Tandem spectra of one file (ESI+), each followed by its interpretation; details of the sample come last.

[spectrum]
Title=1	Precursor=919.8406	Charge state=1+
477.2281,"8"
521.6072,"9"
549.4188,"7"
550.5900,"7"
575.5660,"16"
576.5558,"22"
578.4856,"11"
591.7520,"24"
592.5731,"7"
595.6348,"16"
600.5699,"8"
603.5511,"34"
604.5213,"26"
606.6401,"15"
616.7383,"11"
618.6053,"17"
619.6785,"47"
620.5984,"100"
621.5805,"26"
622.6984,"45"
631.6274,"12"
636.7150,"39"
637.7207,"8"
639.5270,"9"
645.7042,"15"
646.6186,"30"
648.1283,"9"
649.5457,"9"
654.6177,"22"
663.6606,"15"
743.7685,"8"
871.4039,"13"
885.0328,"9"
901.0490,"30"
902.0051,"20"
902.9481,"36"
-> Tentative composition C57H111N2O6+. Another ion of the same compound would help confirm this. Elutes at 28.6 min.

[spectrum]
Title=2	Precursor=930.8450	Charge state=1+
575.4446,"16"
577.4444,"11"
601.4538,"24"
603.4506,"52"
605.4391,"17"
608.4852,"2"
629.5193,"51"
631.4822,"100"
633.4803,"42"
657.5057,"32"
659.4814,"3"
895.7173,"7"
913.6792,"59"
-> Tentative composition C59H112NO6+. Much of the strong signal is not assigned to this ion. Elutes at 28.6 min.

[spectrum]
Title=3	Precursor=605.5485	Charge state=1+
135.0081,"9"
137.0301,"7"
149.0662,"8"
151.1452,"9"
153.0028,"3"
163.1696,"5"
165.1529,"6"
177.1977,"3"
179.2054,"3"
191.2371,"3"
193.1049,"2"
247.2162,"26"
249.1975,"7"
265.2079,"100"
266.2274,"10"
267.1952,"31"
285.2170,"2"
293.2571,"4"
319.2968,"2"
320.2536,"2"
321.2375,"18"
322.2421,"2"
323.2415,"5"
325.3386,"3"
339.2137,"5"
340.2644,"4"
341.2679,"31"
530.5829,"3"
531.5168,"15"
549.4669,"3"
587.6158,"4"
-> The ion is C39H73O4+. A better scan would help confirm this. Elutes at 28.6 min.

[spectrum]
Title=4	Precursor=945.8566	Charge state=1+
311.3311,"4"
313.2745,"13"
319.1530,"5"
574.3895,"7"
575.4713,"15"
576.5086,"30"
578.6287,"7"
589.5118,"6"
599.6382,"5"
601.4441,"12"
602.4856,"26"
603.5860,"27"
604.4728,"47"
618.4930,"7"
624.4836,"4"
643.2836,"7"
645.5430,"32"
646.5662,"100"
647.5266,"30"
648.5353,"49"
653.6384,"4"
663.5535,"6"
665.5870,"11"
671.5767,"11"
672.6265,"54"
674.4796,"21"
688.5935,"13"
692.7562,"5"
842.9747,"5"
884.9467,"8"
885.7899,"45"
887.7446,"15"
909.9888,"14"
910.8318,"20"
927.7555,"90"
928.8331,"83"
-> Tentative composition C59H113N2O6+. Another ion of the same compound would help confirm this. Elutes at 28.6 min.

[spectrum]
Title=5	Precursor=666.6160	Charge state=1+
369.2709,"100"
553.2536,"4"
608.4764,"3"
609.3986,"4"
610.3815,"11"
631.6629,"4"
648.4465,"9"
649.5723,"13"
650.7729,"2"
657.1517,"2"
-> Tentative composition C45H80NO2+. A better scan would help confirm this. Much of the strong signal is not assigned to this ion. Elutes at 28.6 min.

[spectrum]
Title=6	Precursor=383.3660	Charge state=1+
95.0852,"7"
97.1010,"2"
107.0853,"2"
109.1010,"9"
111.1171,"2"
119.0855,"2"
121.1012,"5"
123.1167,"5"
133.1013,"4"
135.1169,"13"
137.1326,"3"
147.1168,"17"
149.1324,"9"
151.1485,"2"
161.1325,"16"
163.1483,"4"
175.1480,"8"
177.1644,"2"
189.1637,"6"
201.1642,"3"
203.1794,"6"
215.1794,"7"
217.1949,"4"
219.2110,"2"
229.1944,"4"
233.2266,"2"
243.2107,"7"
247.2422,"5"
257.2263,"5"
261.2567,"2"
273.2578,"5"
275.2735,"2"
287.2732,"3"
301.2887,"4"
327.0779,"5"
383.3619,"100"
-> Formula candidates: C28H47+ 0.88. If C28H47+: fragments: 301.2887 C22H37+, 287.2732 C21H35+, 275.2735 C20H35+, 273.2578 C20H33+, 261.2567 C19H33+, 257.2263 C19H29+, 247.2422 C18H31+, 243.2107 C18H27+, 233.2266 C17H29+, 229.1944 C17H25+, 219.2110 C16H27+, 217.1949 C16H25+, 215.1794 C16H23+, 203.1794 C15H23+, 201.1642 C15H21+, 189.1637 C14H21+, 177.1644 C13H21+, 175.1480 C13H19+, 163.1483 C12H19+, 161.1325 C12H17+, 151.1485 C11H19+, 149.1324 C11H17+, 147.1168 C11H15+, 137.1326 C10H17+, 135.1169 C10H15+, 133.1013 C10H13+, 123.1167 C9H15+, 121.1012 C9H13+, 119.0855 C9H11+, 111.1171 C8H15+, 109.1010 C8H13+, 107.0853 C8H11+, 97.1010 C7H13+, 95.0852 C7H11+. Elutes at 28.7 min.

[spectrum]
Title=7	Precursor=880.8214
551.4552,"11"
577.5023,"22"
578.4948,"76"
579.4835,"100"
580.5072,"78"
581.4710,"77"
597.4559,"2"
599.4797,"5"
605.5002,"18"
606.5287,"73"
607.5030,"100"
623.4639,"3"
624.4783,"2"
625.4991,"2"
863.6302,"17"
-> The ion is C55H108NO6+. What was isolated is the M+2 isotope of that ion. Elutes at 28.7 min.

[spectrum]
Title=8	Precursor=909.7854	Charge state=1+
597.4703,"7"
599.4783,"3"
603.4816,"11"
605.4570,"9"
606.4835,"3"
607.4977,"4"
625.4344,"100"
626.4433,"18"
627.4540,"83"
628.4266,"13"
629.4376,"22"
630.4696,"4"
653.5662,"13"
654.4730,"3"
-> Tentative composition C57H106NaO6+. Another ion of the same compound would help confirm this. Elutes at 28.7 min.

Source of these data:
Organism: Homo sapiens
Instrument: LTQ Velos ETD
Material: blood plasma
Clinical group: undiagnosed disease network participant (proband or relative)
Method: LC-MS/MS lipidomics positive mode
Study: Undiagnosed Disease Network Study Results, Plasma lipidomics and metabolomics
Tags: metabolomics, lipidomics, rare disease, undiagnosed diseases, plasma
